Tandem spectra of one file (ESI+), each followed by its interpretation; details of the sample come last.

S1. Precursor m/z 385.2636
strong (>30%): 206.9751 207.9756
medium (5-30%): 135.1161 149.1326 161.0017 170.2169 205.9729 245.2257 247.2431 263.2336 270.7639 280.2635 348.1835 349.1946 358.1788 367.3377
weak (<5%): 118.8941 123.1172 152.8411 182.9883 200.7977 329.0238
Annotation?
Fragments with one fitting formula: 149.1326 C11H17+, 135.1161 C10H15+. Eluted at 24.9 min.

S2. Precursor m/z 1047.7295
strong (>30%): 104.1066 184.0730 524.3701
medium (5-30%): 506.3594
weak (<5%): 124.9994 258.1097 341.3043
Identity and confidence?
Ion formula C52H109N2O14P2+; adduct and structure open. Likely class: Glycerophospholipids. Estimated probability 0.99. Eluted at 23.9 min.
Assigned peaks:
  104.1066: C5H14NO+
  184.0730: C5H15NO4P+
  506.3594: C26H53NO6P+

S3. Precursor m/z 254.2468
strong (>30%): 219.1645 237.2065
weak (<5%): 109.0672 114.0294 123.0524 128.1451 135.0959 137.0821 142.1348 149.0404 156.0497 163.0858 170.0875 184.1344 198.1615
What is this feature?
Ion formula C16H32NO+; adduct and structure open. This scan alone may not settle the call. Eluted at 25.3 min.

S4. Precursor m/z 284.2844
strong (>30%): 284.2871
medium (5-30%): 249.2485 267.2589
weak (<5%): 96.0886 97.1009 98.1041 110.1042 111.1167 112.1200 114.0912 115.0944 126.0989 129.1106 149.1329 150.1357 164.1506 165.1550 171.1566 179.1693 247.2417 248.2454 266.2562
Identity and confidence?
Neutral losses: NH3 to 267.2589, H2O + NH3 to 249.2485. Eluted at 24.4 min.

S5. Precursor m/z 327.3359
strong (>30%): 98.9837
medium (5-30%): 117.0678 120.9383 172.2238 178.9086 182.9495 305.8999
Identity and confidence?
Best ion formula, uncertain: C20H43N2O+. This scan alone may not settle the call. Eluted at 25.4 min.

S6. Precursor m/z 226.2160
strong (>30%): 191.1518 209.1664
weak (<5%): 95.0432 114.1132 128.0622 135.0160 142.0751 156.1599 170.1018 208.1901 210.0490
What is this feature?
Ion formula C14H28NO+; adduct and structure open. This scan alone may not settle the call. Much of the strong signal is not assigned to this ion. Eluted at 24.5 min.

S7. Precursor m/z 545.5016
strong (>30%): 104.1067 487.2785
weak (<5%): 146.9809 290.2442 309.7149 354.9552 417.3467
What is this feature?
Best ion formula, uncertain: C33H66N2NaO2+. Another ion of the same compound would help confirm this. Much of the strong signal is not assigned to this ion. Eluted at 24.0 min.

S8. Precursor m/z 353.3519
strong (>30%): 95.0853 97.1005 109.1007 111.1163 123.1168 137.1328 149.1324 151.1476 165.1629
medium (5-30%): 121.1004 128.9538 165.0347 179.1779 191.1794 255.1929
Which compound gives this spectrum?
Best ion formula, uncertain: C22H45N2O+. This scan alone may not settle the call. Estimated probability 0.66. Eluted at 26.1 min.
Assigned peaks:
  95.0853: C7H11+
  97.1005: C7H13+
  109.1007: C8H13+
  111.1163: C8H15+
  121.1004: C9H13+
  123.1168: C9H15+
  137.1328: C10H17+
  149.1324: C11H17+
  151.1476: C11H19+
  165.1629: C12H21+
  191.1794: C14H23+

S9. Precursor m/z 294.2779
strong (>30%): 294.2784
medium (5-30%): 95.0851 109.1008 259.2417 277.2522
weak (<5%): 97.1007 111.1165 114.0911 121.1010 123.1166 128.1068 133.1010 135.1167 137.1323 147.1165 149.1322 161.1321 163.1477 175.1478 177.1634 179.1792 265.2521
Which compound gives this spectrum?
Probably FA 19:2 amide, C19H35NO, as [M+H]+. Estimated probability 0.76. Eluted at 24.0 min.
Assigned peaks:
  95.0851: C7H11+
  97.1007: C7H13+
  109.1008: C8H13+
  111.1165: C8H15+
  114.0911: C6H12NO+
  121.1010: C9H13+
  123.1166: C9H15+
  128.1068: C7H14NO+
  133.1010: C10H13+
  135.1167: C10H15+
  137.1323: C10H17+
  147.1165: C11H15+
  149.1322: C11H17+
  161.1321: C12H17+
  163.1477: C12H19+
  177.1634: C13H21+
  179.1792: C13H23+
  259.2417: C19H31+
  265.2521: C18H33O+
  277.2522: C19H33O+
  294.2784: precursor

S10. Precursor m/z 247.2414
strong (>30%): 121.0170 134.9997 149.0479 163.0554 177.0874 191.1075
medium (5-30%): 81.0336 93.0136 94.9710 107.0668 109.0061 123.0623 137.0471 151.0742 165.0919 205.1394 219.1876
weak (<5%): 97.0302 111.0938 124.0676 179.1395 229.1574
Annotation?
Ion formula C18H31+; adduct and structure open. This scan alone may not settle the call. Much of the strong signal is not assigned to this ion. Eluted at 26.4 min.

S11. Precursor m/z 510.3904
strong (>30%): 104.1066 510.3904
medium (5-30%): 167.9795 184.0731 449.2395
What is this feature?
Tentatively the lipid LPC O-18:0 (C26H56NO6P, [M+H]+). Estimated probability 0.68. Eluted at 26.5 min.
Assigned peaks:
  104.1066: C5H14NO+
  184.0731: C5H15NO4P+
  510.3904: precursor

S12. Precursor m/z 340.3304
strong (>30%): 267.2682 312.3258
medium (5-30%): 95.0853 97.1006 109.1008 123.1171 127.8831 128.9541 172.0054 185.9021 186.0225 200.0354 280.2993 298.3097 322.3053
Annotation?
Fragments with one fitting formula: 123.1171 C9H15+, 109.1008 C8H13+, 97.1006 C7H13+, 95.0853 C7H11+. Tentative formulas, best first: C20H42N3O+, score 0.32. Eluted at 24.6 min.

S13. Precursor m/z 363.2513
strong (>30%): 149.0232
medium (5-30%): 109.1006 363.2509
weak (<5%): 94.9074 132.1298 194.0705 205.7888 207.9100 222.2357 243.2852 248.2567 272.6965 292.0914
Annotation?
[M+H]+ of C22H34O4; a weak lead is Diheptyl phthalate, CCCCCCCOC(=O)c1ccccc1C(=O)OCCCCCCC or something close to it. Likely class: Benzene and substituted derivatives. Estimated probability 0.57. Eluted at 26.3 min.
Assigned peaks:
  109.1006: C8H13+
  149.0232: C8H5O3+
  363.2509: precursor
Ranked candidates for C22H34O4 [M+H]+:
  Diheptyl phthalate, CCCCCCCOC(=O)c1ccccc1C(=O)OCCCCCCC (0.09)
  Diisoheptyl phthalate, CC(C)CCCCOC(=O)c1ccccc1C(=O)OCCCCC(C)C (0.07)
  something else (0.84)

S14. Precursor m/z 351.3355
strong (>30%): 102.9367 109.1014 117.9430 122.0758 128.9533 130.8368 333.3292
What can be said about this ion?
Best ion formula, uncertain: C22H43N2O+. This scan alone may not settle the call. Eluted at 24.1 min.

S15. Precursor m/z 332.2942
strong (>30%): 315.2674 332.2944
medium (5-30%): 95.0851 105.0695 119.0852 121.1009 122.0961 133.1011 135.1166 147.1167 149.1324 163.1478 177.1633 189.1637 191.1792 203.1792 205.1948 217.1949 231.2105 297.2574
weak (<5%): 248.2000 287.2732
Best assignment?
Tentatively the lipid FA 22:4 amide (C22H37NO, [M+H]+). Estimated probability 0.67. Eluted at 25.8 min.
Assigned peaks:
  95.0851: C7H11+
  105.0695: C8H9+
  119.0852: C9H11+
  121.1009: C9H13+
  122.0961: C8H12N+
  133.1011: C10H13+
  135.1166: C10H15+
  147.1167: C11H15+
  149.1324: C11H17+
  163.1478: C12H19+
  177.1633: C13H21+
  189.1637: C14H21+
  191.1792: C14H23+
  203.1792: C15H23+
  205.1948: C15H25+
  217.1949: C16H25+
  231.2105: C17H27+
  248.2000: C16H26NO+
  287.2732: C21H35+
  297.2574: C22H33+
  315.2674: C22H35O+
  332.2944: precursor

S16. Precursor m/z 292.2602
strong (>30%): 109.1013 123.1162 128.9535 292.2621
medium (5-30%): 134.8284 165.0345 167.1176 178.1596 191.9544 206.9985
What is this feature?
Best ion formula, uncertain: C17H35NNaO+. Another ion of the same compound would help confirm this. Eluted at 26.6 min.

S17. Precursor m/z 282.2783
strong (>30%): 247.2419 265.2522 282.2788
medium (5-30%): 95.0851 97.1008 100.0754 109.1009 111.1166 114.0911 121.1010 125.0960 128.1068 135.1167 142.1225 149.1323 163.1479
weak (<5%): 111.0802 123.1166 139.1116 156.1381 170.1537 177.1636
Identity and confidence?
Tentatively the lipid FA 18:1 amide (C18H35NO, [M+H]+). Estimated probability 0.61. Eluted at 26.6 min.
Assigned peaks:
  95.0851: C7H11+
  97.1008: C7H13+
  100.0754: C5H10NO+
  109.1009: C8H13+
  111.0802: C7H11O+
  111.1166: C8H15+
  114.0911: C6H12NO+
  121.1010: C9H13+
  123.1166: C9H15+
  125.0960: C8H13O+
  128.1068: C7H14NO+
  135.1167: C10H15+
  139.1116: C9H15O+
  142.1225: C8H16NO+
  149.1323: C11H17+
  156.1381: C9H18NO+
  170.1537: C10H20NO+
  247.2419: C18H31+
  265.2522: C18H33O+
  282.2788: precursor

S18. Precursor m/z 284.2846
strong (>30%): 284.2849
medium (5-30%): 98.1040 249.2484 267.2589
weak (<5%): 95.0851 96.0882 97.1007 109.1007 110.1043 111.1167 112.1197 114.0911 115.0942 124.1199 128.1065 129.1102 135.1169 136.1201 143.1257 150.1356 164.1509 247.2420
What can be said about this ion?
Neutral losses: NH3 to 267.2589, H2O + NH3 to 249.2484. Eluted at 25.4 min.

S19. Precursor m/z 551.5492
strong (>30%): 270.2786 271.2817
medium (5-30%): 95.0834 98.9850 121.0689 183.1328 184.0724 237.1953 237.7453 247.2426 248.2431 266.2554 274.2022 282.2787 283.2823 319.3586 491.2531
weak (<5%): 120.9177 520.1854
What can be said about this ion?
Best ion formula, uncertain: C35H71N2O2+. Much of the strong signal is not assigned to this ion. Eluted at 25.1 min.

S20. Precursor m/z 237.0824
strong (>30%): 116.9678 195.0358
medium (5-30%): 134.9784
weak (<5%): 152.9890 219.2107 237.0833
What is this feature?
Likely calcium adduct ion: CaC8H21O3S+. Estimated probability 0.93. Eluted at 23.8 min.

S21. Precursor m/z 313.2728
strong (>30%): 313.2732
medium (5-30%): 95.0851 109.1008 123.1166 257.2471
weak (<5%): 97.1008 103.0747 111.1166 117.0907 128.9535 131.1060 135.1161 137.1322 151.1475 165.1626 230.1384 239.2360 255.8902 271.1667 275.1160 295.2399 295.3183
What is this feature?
Probably MG 16:0, C19H38O4, as [M+H-H2O]+. Estimated probability 0.73. Eluted at 24.2 min.
Assigned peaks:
  95.0851: C7H11+
  97.1008: C7H13+
  103.0747: C5H11O2+
  109.1008: C8H13+
  111.1166: C8H15+
  117.0907: C6H13O2+
  123.1166: C9H15+
  131.1060: C7H15O2+
  135.1161: C10H15+
  137.1322: C10H17+
  151.1475: C11H19+
  165.1626: C12H21+
  239.2360: C16H31O+
  257.2471: C16H33O2+
  313.2732: precursor

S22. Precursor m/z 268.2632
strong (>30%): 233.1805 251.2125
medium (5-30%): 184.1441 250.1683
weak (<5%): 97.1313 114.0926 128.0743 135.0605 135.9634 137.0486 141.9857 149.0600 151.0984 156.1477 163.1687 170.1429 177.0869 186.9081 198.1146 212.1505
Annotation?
Ion formula C17H34NO+; adduct and structure open. This scan alone may not settle the call. Much of the strong signal is not assigned to this ion. Eluted at 26.1 min.

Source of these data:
Sample origin: Homo sapiens
Acquired on: LTQ Orbitrap Velos
Time: 3 hours
Treatment: MERS-CoV delta16 mutant infection
Method: lipidomics, positive mode
Material: Calu-3 2B4 cells
Project: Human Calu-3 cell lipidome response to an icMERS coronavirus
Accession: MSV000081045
